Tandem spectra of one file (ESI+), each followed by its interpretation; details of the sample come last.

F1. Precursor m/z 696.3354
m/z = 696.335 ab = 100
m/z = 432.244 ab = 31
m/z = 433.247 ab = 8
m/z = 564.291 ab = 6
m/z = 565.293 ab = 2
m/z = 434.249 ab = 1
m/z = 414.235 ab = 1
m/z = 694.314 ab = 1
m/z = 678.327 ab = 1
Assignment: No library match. Candidate ion formulas, none certain: C31H55NO14P+ 0.49; C45H46NO6+ 0.11. Mass differences fit C5H8O4 to 564.291. RT 0.3 min.

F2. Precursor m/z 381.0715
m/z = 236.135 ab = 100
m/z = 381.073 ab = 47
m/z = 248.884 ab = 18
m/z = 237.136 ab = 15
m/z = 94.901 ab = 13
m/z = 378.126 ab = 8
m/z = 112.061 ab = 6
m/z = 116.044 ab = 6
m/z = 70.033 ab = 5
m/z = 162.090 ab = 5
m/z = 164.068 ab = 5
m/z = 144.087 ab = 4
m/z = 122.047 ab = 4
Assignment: Reads as inorganic or metal-containing ion. This scan alone may not settle the call. Estimated probability 0.52. RT 0.3 min.

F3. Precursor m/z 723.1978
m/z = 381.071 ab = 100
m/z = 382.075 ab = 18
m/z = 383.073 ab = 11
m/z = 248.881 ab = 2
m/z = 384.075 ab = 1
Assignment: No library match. Candidate ion formulas, none certain: C27H40NaO21+ 0.28. RT 0.3 min.

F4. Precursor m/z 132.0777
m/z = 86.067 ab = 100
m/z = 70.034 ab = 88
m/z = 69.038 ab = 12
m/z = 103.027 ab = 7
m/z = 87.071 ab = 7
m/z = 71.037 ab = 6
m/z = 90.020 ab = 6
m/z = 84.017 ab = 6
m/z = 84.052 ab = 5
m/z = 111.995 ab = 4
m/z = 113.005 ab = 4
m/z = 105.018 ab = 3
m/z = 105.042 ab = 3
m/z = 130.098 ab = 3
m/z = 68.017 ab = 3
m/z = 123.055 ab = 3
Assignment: Best ion formula, uncertain: C4H10N3O2+. This scan alone may not settle the call. Much of the strong signal is not assigned to this ion. RT 0.3 min.

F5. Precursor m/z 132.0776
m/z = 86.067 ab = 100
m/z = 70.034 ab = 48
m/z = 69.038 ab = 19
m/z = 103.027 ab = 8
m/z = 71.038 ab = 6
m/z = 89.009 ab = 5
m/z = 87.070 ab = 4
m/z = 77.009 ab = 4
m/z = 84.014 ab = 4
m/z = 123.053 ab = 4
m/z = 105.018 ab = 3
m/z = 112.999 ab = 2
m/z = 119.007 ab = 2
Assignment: Ion formula C4H10N3O2+; adduct and structure open. This scan alone may not settle the call. Much of the strong signal is not assigned to this ion. RT 0.4 min.

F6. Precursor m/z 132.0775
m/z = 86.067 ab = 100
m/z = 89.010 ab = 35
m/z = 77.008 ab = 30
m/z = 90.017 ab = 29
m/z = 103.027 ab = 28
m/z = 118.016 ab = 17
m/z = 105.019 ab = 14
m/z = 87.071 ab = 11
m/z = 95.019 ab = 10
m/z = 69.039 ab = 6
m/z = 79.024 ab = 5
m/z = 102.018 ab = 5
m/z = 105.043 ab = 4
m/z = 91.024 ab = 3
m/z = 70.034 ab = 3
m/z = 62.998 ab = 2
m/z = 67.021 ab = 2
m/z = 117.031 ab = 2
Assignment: Likely formula C4H9N3O2 ([M+H]+, ion C4H10N3O2+). Much of the strong signal is not assigned to this ion. RT 0.4 min.

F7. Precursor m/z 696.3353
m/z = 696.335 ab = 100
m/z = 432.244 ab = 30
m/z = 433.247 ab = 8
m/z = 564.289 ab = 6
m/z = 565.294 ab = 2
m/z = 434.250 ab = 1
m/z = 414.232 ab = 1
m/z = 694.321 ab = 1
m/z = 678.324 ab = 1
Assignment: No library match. Candidate ion formulas, none certain: C45H46NO6+ 0.54. The first would be C45H45NO6 as [M+H]+. Mass differences fit C5H8O4 to 564.289. RT 0.4 min.

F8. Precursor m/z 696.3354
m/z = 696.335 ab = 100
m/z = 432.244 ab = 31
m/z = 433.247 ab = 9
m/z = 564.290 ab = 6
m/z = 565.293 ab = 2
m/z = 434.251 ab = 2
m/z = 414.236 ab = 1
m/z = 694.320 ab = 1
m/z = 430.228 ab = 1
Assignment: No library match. Candidate ion formulas, none certain: C31H55NO14P+ 0.09. Mass differences fit C5H8O4 to 564.290. RT 0.5 min.

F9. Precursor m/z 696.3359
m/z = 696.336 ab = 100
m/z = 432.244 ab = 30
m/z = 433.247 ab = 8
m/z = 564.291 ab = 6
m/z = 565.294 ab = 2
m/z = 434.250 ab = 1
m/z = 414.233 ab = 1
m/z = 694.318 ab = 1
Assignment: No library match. Candidate ion formulas, none certain: C31H55NO14P+ 0.12. Mass differences fit C5H8O4 to 564.291. RT 0.5 min.

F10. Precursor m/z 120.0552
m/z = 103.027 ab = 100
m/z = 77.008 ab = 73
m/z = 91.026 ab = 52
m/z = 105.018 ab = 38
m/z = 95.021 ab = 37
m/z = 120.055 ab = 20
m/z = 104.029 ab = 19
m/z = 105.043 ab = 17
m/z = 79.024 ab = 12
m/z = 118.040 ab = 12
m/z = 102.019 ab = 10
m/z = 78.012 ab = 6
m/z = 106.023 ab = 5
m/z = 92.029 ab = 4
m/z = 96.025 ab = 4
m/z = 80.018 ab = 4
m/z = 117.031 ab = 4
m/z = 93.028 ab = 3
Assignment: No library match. Formula: undetermined. Fragments with one fitting formula: 118.040 C6H4N3+. RT 0.5 min.

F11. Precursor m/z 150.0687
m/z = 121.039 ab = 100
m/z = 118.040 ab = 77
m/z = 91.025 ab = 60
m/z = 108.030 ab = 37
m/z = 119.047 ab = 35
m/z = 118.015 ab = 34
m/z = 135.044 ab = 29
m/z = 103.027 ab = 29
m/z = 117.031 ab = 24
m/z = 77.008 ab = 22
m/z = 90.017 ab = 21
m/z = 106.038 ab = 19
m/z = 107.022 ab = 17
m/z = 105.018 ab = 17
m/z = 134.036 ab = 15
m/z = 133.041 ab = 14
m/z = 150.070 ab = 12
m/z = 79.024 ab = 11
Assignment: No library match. Formula: undetermined. RT 0.5 min.

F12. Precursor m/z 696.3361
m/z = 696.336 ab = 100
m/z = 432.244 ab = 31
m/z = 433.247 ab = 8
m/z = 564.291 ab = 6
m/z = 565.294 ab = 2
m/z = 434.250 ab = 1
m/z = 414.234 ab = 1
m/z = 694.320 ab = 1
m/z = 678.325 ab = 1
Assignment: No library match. Candidate ion formulas, none certain: C31H55NO14P+ 0.53; C38H50NO11+ 0.14; C36H51NNaO11+ 0.14. The first would be C31H54NO14P as [M+H]+. Mass differences fit C5H8O4 to 564.291. RT 0.5 min.

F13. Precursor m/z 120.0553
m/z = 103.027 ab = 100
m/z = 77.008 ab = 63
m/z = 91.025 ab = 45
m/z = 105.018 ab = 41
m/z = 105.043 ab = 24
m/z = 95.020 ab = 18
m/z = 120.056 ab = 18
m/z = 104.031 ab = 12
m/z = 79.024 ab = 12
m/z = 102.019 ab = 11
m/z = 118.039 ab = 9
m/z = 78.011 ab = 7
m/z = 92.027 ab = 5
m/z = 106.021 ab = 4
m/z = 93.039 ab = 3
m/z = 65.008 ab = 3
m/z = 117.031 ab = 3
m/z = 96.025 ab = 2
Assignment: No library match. Formula: undetermined. RT 0.5 min.

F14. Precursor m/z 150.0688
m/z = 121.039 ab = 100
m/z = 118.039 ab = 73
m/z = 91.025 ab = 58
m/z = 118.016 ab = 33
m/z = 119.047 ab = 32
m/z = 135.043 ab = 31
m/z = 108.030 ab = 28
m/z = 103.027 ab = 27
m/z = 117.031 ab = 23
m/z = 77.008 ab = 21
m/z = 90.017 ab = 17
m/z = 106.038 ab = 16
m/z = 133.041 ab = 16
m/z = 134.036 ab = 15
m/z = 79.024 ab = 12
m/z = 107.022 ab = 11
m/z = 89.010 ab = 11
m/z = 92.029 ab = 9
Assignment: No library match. Formula: undetermined. RT 0.5 min.

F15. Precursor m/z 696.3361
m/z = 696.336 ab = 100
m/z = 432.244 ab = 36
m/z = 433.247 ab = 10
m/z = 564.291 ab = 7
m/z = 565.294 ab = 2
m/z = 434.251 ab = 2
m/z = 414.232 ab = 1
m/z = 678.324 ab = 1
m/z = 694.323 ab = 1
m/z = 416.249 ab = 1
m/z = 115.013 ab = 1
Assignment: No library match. Candidate ion formulas, none certain: C38H50NO11+ 0.19; C36H51NNaO11+ 0.09. Mass differences fit C5H8O4 to 564.291. RT 0.5 min.

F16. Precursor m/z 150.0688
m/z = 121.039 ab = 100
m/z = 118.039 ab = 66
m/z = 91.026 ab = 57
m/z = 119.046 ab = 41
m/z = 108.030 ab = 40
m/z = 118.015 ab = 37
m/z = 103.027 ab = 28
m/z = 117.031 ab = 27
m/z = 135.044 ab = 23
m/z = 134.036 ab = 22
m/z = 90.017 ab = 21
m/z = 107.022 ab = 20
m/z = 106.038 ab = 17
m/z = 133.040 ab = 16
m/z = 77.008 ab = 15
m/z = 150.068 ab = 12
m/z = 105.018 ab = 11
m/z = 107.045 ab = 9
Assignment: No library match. Formula: undetermined. RT 0.5 min.

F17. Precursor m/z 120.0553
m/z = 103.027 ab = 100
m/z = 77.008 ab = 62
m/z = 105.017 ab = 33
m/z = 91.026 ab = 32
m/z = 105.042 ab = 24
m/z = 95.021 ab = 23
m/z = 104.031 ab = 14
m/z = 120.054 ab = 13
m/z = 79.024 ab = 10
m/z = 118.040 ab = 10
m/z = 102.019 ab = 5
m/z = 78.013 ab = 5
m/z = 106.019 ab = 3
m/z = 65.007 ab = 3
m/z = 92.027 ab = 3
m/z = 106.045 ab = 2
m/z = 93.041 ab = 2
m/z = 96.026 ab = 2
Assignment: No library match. Formula: undetermined. Fragments with one fitting formula: 118.040 C6H4N3+. RT 0.6 min.

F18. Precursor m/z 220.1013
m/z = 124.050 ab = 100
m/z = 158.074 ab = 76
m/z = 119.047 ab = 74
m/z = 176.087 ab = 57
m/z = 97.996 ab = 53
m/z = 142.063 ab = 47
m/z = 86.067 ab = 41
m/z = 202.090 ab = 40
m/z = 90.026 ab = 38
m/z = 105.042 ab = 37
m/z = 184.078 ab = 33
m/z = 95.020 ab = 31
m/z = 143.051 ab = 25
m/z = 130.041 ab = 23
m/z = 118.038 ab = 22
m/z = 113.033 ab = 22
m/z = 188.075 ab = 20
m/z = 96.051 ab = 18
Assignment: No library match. Formula: undetermined. Mass differences fit H2O to 202.090, CH4O to 188.075. RT 0.6 min.

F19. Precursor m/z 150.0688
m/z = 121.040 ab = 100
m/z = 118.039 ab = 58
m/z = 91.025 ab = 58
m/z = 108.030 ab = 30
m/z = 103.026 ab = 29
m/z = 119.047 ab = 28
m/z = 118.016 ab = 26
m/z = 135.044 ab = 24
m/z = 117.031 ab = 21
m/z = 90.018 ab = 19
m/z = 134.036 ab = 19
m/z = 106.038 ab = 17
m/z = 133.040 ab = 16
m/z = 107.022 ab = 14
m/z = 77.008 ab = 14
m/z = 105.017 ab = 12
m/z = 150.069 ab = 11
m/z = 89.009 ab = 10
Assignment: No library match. Formula: undetermined. RT 0.6 min.

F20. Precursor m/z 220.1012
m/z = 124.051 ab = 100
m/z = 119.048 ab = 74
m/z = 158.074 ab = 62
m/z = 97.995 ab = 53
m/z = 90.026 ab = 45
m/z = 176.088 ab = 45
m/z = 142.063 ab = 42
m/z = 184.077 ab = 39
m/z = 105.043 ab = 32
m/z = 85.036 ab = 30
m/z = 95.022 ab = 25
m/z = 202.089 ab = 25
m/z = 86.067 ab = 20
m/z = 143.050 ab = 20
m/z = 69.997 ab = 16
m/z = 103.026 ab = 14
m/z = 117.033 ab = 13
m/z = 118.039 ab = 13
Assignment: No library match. Formula: undetermined. Mass differences fit H2O to 202.089. RT 0.6 min.

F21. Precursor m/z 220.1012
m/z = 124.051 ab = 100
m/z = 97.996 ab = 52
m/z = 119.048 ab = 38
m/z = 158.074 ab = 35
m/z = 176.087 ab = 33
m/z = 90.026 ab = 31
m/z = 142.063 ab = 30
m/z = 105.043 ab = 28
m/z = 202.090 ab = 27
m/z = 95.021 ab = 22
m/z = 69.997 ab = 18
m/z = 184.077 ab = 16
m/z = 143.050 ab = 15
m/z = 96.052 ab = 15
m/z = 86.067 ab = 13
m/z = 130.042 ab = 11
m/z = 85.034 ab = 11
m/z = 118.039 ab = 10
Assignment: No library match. Formula: undetermined. Mass differences fit H2O to 202.090. RT 0.6 min.

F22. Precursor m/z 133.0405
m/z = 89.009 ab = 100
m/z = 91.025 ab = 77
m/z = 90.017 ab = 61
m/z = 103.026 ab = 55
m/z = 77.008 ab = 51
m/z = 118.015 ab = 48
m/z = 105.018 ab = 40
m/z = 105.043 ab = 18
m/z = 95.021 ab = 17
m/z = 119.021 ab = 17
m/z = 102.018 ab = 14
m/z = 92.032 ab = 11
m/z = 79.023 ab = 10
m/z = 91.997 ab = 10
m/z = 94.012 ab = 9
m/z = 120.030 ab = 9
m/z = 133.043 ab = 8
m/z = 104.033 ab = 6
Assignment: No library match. Formula: undetermined. RT 0.7 min.

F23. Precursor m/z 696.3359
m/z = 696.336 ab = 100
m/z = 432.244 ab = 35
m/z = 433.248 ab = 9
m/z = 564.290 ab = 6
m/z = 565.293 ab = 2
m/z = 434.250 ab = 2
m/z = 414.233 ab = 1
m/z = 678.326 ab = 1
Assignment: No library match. Candidate ion formulas, none certain: C31H55NO14P+ 0.47; C38H50NO11+ 0.13; C36H51NNaO11+ 0.12. Mass differences fit C5H8O4 to 564.290. RT 0.7 min.

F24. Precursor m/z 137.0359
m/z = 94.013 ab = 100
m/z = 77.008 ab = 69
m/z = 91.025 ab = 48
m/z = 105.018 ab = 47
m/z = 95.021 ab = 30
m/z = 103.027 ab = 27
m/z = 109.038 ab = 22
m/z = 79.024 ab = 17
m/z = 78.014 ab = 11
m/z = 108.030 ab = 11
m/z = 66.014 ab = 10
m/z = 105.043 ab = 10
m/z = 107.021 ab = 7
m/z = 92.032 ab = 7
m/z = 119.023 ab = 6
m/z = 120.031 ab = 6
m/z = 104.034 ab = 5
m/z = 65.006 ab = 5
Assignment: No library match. Formula: undetermined. RT 0.7 min.

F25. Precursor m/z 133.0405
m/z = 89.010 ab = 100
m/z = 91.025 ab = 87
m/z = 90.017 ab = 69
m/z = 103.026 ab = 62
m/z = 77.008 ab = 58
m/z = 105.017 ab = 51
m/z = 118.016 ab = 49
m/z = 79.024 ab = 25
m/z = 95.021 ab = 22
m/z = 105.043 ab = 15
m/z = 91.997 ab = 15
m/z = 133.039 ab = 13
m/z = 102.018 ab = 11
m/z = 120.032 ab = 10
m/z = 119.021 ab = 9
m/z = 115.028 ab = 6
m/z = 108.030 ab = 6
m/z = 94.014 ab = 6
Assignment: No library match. Formula: undetermined. RT 0.8 min.

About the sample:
Organism or sample type: Cortinarius cacaocolor
MS platform: impact HD
Run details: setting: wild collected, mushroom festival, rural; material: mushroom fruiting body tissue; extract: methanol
Dataset: Mount Pisgah Mushrooms 2019 Samples
